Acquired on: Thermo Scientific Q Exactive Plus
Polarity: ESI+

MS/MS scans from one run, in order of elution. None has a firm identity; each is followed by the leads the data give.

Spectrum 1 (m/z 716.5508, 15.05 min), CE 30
57.034 18% C3H5O+; 57.071 14% C4H9+; 59.050 100% C3H7O+; 71.086 15% C5H11+; 73.029 3%; 85.101 16% C6H13+; 87.044 20% C4H7O2+; 89.060 34% C4H9O2+; 99.080 6% C6H11O+; 101.060 5% C5H9O2+; 103.039 4% C4H7O3+; 110.036 8%; 115.075 10% C6H11O2+; 117.091 22% C6H13O2+; 133.086 17%; 141.164 3%; 149.023 4%; 175.133 7% C9H19O3+; 177.112 5% C8H17O4+; 193.050 5% C10H9O4+; 206.057 4%; 716.549 10% C36H78NO12+ precursor
Assignment: C36H78NO12+; most likely C36H74O12 as [M+NH4]+. No structure assigned.
Possible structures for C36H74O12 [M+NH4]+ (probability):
  CCCCCCCCCCOCC(C)OCC(C)OCC(C)OCC(C)OCCOCCOCCOCCOCCOCCOCCO (in silico), p=15%
  not listed, p=85%

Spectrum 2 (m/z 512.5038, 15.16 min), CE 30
56.945 5%; 57.034 4% C3H5O+; 57.071 8% C4H9+; 59.050 24% C3H7O+; 70.066 4% C4H8N+; 71.086 7% C5H11+; 85.101 4% C6H13+; 87.044 11% C4H7O2+; 88.076 9% C4H10NO+; 89.060 5%; 101.060 33% C5H9O2+; 102.091 5% C5H12NO+; 115.075 3% C6H11O2+; 117.091 8% C6H13O2+; 175.133 5% C9H19O3+; 233.175 4%; 256.264 43% C16H34NO+; 257.266 5%; 283.263 37% C18H35O2+; 284.267 5%; 327.202 3%; 512.504 100% C32H66NO3+ precursor
Assignment: Tentative composition C32H66NO3+.

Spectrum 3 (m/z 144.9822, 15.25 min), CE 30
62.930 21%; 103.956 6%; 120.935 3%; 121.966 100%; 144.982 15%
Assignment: Likely inorganic or metal-containing ion.
